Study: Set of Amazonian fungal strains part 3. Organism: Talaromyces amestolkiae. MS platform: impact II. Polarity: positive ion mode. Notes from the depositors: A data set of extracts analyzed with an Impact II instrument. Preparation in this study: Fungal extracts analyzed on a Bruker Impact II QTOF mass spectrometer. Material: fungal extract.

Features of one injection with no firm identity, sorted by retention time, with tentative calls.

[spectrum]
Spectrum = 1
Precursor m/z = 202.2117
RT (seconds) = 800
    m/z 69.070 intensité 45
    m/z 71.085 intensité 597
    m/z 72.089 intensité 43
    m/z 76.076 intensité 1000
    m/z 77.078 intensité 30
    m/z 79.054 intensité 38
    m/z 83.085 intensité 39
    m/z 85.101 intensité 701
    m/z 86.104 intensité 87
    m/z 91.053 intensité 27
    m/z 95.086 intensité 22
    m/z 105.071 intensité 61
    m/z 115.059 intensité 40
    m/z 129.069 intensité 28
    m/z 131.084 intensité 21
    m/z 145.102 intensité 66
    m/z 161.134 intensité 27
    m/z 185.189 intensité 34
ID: No formula scored well. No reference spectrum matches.

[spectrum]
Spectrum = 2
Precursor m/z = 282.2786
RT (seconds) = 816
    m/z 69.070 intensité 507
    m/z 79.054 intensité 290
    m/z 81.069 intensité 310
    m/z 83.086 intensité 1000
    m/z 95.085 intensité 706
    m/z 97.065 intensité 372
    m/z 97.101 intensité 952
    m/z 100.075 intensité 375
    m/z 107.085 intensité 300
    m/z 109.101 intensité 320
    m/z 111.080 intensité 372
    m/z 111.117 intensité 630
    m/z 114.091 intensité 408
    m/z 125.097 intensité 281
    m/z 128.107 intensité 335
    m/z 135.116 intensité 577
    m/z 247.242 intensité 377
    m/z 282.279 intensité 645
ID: C18H36NO+; most likely C18H35NO as [M+H]+. No structure assigned. Likely class: Fatty Acyls. Confidence 0.71.
Assigned peaks: m/z 69.070 C5H9+ | m/z 79.054 C6H7+ | m/z 81.069 C6H9+ | m/z 83.086 C6H11+ | m/z 95.085 C7H11+ | m/z 97.065 C6H9O+ | m/z 97.101 C7H13+ | m/z 100.075 C5H10NO+ | m/z 107.085 C8H11+ | m/z 109.101 C8H13+ | m/z 111.080 C7H11O+ | m/z 111.117 C8H15+ | m/z 114.091 C6H12NO+ | m/z 125.097 C8H13O+ | m/z 128.107 C7H14NO+ | m/z 135.116 C10H15+ | m/z 247.242 C18H31+ (H2O + NH3 lost) | m/z 282.279 C18H36NO+ (precursor)

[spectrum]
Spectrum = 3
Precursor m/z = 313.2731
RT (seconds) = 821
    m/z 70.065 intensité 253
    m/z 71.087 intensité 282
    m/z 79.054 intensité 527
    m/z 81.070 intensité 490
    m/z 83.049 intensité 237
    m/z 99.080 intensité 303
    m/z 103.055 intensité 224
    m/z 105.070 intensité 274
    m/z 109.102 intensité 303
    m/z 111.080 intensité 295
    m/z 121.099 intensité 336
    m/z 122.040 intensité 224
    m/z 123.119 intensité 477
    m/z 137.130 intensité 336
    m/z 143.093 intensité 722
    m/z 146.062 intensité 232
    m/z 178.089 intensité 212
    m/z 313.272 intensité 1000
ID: Fragments with one fitting formula: 109.102 C8H13+, 105.070 C8H9+, 81.070 C6H9+, 79.054 C6H7+, 70.065 C4H8N+. No formula scored well. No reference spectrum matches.

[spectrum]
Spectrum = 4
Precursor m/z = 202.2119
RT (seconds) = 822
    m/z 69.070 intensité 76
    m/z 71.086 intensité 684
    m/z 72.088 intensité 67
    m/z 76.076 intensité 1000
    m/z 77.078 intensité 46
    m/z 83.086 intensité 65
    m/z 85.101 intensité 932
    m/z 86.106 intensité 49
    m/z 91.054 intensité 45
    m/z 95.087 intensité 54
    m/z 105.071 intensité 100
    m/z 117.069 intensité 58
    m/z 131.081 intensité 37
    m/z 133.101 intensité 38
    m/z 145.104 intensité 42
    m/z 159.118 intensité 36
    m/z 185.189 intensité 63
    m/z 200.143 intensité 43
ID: No formula scored well. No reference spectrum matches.

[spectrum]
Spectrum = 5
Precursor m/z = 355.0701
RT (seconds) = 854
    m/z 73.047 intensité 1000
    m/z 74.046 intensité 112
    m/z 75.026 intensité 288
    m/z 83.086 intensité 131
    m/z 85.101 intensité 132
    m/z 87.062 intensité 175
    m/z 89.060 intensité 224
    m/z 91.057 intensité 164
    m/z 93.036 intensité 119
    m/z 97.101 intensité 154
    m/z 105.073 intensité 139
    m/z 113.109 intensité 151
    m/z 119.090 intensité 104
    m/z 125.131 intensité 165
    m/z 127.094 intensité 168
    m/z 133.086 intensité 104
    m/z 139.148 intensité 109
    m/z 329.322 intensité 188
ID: Fragments with one fitting formula: 139.148 C10H19+, 133.086 C6H13O3+, 97.101 C7H13+, 89.060 C4H9O2+, 85.101 C6H13+, 83.086 C6H11+. No formula scored well. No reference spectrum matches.

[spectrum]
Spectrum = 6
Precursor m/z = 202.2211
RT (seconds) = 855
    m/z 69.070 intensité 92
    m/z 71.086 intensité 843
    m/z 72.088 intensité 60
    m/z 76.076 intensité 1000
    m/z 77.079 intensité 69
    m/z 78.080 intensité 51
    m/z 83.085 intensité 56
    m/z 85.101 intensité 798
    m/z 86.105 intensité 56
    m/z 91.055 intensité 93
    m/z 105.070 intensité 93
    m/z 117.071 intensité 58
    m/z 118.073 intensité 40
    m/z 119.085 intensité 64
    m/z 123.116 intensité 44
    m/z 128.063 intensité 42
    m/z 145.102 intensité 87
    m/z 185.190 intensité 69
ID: No formula scored well. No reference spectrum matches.

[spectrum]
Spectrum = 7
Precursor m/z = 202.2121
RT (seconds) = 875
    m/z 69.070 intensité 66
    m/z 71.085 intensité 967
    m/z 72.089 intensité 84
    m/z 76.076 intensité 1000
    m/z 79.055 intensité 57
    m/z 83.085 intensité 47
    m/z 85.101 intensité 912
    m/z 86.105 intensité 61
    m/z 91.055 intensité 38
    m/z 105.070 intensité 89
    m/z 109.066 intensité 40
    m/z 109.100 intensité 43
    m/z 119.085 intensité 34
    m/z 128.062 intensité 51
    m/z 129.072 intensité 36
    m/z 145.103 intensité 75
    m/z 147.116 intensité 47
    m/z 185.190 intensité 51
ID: No formula scored well. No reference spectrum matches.

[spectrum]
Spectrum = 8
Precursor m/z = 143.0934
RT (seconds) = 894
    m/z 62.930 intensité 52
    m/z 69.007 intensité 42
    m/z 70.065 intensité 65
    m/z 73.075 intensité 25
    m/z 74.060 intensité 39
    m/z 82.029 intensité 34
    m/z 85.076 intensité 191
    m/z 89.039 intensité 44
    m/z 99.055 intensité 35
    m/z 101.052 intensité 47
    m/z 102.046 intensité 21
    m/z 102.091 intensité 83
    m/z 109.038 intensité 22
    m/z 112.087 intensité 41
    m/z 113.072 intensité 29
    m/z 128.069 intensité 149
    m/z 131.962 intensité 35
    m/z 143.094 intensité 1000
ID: Fragments with one fitting formula: 113.072 C5H9N2O+, 112.087 C5H10N3+, 102.091 C5H12NO+, 99.055 C4H7N2O+, 85.076 C4H9N2+, 82.029 C4H4NO+, 74.060 C3H8NO+, 70.065 C4H8N+. No formula scored well. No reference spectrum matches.

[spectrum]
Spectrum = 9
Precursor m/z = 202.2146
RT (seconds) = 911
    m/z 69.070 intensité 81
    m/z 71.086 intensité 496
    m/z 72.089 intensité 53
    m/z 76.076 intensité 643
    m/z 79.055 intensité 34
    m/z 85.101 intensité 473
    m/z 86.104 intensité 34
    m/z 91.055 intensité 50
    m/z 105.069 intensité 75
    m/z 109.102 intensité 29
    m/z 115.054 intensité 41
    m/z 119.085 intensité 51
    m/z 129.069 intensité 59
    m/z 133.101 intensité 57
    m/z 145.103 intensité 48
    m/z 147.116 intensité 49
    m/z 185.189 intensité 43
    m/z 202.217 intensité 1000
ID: C12H28NO+; most likely C12H27NO as [M+H]+. No structure assigned. Confidence 0.86.
Assigned peaks: m/z 69.070 C5H9+ | m/z 71.086 C5H11+ | m/z 76.076 C3H10NO+ | m/z 85.101 C6H13+ | m/z 109.102 C8H13+ (C4H15NO lost) | m/z 185.189 C12H25O+ (NH3 lost) | m/z 202.217 C12H28NO+ (precursor)

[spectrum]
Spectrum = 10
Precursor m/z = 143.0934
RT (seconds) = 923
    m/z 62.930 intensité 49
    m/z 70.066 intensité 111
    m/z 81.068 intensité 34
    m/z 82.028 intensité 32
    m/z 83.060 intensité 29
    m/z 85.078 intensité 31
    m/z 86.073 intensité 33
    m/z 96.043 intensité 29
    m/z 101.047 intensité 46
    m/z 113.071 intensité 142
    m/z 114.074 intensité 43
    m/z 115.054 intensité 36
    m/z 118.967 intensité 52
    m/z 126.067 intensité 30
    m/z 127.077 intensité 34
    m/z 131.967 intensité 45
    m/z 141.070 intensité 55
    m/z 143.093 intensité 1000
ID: Neutral losses: NH3 to 126.067, C3H6 to 101.047. Fragments with one fitting formula: 113.071 C5H9N2O+, 83.060 C4H7N2+, 70.066 C4H8N+. No formula scored well. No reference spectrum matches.

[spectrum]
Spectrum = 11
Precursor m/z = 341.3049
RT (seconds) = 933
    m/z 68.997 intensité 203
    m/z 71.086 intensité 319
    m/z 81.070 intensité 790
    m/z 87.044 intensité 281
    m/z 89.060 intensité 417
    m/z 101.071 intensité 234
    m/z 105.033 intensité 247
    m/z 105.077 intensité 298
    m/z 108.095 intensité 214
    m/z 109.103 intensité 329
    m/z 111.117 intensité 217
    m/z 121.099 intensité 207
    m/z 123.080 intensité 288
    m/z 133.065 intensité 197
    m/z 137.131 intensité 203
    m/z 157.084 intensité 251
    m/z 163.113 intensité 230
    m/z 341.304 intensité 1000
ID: Ion formula probably C21H41O3+.

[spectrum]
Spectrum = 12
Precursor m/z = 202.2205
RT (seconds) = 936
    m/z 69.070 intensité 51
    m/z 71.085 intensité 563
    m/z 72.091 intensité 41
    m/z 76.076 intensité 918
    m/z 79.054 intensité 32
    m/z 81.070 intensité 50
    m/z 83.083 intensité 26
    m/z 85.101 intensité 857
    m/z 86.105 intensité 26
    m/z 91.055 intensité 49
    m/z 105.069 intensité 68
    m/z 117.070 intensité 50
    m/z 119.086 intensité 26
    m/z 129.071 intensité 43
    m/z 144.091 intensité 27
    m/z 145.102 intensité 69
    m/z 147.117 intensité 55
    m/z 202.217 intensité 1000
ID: No formula scored well. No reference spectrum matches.

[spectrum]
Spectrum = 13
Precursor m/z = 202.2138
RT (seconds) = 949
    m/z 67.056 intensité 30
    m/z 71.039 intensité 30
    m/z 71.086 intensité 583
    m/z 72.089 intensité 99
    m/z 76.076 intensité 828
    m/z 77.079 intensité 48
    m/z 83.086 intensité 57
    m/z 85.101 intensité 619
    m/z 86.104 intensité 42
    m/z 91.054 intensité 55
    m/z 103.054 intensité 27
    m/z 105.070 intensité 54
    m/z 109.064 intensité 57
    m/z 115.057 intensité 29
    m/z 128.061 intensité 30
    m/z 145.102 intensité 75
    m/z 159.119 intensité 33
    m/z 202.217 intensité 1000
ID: C12H28NO+; most likely C12H27NO as [M+H]+. No structure assigned. Confidence 0.87.
Assigned peaks: m/z 71.086 C5H11+ | m/z 76.076 C3H10NO+ | m/z 83.086 C6H11+ | m/z 85.101 C6H13+ | m/z 202.217 C12H28NO+ (precursor)

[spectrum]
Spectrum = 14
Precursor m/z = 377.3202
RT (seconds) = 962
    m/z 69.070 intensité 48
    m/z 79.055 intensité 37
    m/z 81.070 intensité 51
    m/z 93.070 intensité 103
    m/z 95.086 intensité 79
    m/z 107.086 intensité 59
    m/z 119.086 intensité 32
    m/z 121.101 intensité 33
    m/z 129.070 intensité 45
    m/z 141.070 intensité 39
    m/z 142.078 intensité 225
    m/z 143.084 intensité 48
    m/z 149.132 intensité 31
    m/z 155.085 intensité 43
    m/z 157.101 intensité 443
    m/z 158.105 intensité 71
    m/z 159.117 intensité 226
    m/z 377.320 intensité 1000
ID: Ion formula probably C28H41+. Confidence 0.75.
Assigned peaks: m/z 69.070 C5H9+ | m/z 79.055 C6H7+ | m/z 81.070 C6H9+ | m/z 93.070 C7H9+ | m/z 95.086 C7H11+ | m/z 107.086 C8H11+ | m/z 119.086 C9H11+ | m/z 121.101 C9H13+ | m/z 129.070 C10H9+ | m/z 141.070 C11H9+ | m/z 142.078 C11H10+• | m/z 149.132 C11H17+ | m/z 155.085 C12H11+ | m/z 157.101 C12H13+ | m/z 159.117 C12H15+ | m/z 377.320 C28H41+ (precursor)

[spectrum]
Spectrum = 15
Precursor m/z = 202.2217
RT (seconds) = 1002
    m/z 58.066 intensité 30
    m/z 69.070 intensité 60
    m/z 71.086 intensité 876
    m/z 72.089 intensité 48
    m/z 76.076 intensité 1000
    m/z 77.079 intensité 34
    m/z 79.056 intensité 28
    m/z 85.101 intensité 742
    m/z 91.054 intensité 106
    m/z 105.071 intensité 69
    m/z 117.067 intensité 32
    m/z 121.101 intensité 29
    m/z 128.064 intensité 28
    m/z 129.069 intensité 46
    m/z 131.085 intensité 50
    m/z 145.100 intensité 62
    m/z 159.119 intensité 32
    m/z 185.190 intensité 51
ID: No formula scored well. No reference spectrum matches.

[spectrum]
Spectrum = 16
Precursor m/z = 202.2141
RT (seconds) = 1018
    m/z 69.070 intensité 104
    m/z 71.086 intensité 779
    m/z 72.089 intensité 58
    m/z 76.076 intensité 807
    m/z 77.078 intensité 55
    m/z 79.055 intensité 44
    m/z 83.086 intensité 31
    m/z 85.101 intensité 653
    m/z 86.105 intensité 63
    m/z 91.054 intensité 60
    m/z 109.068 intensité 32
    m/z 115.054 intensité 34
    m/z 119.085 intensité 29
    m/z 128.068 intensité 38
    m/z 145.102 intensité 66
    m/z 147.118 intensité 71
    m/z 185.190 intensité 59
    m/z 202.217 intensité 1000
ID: C12H28NO+; most likely C12H27NO as [M+H]+. No structure assigned. Confidence 0.87.
Assigned peaks: m/z 69.070 C5H9+ | m/z 71.086 C5H11+ | m/z 76.076 C3H10NO+ | m/z 85.101 C6H13+ | m/z 185.190 C12H25O+ (NH3 lost) | m/z 202.217 C12H28NO+ (precursor)

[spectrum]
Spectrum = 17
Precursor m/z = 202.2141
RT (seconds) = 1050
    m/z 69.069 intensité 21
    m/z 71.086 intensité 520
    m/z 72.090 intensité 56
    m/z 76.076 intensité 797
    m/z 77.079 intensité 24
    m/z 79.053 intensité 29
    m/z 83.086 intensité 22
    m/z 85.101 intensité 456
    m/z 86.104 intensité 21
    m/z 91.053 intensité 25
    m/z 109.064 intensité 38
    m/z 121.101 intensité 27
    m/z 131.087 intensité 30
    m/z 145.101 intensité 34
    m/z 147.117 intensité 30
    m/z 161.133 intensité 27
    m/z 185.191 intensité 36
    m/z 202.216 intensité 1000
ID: C12H28NO+; most likely C12H27NO as [M+H]+. No structure assigned. Confidence 0.87.
Assigned peaks: m/z 71.086 C5H11+ | m/z 76.076 C3H10NO+ | m/z 85.101 C6H13+ | m/z 185.191 C12H25O+ (NH3 lost) | m/z 202.216 C12H28NO+ (precursor)

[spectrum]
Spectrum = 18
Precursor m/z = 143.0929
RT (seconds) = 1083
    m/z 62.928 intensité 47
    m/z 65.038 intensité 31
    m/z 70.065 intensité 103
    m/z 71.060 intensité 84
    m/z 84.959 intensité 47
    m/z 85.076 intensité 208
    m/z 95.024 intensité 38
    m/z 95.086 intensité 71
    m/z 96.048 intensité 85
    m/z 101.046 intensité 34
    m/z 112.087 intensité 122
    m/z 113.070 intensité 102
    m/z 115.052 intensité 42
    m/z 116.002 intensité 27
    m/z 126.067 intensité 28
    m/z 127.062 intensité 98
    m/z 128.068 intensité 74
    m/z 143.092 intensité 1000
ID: Ion formula probably C5H11N4O+.

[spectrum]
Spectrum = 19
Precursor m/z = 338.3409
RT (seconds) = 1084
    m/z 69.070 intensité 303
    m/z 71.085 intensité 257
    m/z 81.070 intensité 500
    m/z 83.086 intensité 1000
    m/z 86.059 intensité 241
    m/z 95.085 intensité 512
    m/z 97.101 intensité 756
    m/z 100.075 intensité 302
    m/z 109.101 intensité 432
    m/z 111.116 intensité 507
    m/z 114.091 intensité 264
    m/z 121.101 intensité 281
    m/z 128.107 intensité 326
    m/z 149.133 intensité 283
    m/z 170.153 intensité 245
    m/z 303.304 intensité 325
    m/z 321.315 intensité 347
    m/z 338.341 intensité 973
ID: A weak lead: FA 22:1 amide, C22H43NO, [M+H]+. Confidence 0.65.
Assigned peaks: m/z 69.070 C5H9+ | m/z 71.085 C5H11+ | m/z 81.070 C6H9+ | m/z 83.086 C6H11+ | m/z 86.059 C4H8NO+ | m/z 95.085 C7H11+ | m/z 97.101 C7H13+ | m/z 100.075 C5H10NO+ | m/z 109.101 C8H13+ | m/z 111.116 C8H15+ | m/z 114.091 C6H12NO+ | m/z 121.101 C9H13+ | m/z 128.107 C7H14NO+ | m/z 149.133 C11H17+ | m/z 303.304 C22H39+ (H2O + NH3 lost) | m/z 321.315 C22H41O+ (NH3 lost) | m/z 338.341 C22H44NO+ (precursor)

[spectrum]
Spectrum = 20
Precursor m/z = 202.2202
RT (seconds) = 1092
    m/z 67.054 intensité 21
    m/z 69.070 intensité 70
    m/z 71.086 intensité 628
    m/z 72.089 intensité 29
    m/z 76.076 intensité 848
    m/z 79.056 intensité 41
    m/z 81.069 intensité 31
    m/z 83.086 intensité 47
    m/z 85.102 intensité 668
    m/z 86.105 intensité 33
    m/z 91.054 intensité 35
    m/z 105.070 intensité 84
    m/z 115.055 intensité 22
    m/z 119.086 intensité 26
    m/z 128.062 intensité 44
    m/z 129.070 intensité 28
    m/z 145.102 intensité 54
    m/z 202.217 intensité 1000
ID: No formula scored well. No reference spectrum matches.

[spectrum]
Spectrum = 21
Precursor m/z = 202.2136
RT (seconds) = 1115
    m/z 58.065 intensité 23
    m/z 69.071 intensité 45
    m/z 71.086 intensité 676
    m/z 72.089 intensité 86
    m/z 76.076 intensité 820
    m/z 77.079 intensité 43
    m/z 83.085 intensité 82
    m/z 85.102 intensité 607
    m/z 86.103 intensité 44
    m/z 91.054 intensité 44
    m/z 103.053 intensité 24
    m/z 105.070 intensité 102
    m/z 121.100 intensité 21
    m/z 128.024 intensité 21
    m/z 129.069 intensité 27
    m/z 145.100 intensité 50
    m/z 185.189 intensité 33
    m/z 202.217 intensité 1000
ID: C12H28NO+; most likely C12H27NO as [M+H]+. No structure assigned. Confidence 0.88.
Assigned peaks: m/z 69.071 C5H9+ | m/z 71.086 C5H11+ | m/z 76.076 C3H10NO+ | m/z 83.085 C6H11+ | m/z 85.102 C6H13+ | m/z 202.217 C12H28NO+ (precursor)

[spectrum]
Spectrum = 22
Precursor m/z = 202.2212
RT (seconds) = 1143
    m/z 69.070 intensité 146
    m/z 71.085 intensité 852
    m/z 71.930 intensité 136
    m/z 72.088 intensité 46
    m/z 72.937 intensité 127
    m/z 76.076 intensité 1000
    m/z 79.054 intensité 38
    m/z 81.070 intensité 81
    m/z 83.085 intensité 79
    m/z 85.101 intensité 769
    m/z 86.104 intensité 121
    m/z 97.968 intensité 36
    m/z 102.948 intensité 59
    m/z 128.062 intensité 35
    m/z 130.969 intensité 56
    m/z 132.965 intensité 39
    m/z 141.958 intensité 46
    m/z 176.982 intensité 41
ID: No formula scored well. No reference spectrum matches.

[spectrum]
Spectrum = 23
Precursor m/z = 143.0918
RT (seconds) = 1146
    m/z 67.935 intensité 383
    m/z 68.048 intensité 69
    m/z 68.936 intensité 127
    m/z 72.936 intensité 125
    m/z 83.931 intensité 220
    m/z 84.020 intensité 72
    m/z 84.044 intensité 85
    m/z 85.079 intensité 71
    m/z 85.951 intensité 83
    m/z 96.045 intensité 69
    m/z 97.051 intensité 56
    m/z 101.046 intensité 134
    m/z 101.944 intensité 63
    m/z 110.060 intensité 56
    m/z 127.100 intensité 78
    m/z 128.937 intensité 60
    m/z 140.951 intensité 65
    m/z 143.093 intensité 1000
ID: Neutral losses: C3H6 to 101.046, C2H6O to 97.051, C3H9N to 84.020. Fragments with one fitting formula: 97.051 C3H5N4+, 84.044 C4H6NO+. No formula scored well. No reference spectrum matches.

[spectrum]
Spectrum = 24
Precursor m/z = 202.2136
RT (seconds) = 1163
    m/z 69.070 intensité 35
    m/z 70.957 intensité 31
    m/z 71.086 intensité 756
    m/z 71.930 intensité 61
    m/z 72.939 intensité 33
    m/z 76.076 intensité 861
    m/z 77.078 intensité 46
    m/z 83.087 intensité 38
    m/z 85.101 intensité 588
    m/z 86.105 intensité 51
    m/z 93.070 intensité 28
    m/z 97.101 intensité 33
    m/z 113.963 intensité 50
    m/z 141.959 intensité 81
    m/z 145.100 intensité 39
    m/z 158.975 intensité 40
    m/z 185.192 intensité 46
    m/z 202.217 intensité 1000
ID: C12H28NO+; most likely C12H27NO as [M+H]+. No structure assigned. Confidence 0.86.
Assigned peaks: m/z 69.070 C5H9+ | m/z 71.086 C5H11+ | m/z 76.076 C3H10NO+ | m/z 85.101 C6H13+ | m/z 202.217 C12H28NO+ (precursor)

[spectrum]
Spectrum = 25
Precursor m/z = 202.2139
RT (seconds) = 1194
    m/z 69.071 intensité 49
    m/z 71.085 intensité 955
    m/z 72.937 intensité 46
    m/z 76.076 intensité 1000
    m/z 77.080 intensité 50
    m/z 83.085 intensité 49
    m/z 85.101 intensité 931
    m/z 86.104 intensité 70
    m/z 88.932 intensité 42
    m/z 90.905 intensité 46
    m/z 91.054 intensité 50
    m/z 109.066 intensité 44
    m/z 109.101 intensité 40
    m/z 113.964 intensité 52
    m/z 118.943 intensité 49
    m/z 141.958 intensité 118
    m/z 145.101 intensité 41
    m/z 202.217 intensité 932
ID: C12H28NO+; most likely C12H27NO as [M+H]+. No structure assigned. Confidence 0.86.
Assigned peaks: m/z 69.071 C5H9+ | m/z 71.085 C5H11+ | m/z 76.076 C3H10NO+ | m/z 83.085 C6H11+ | m/z 85.101 C6H13+ | m/z 109.101 C8H13+ (C4H15NO lost) | m/z 202.217 C12H28NO+ (precursor)
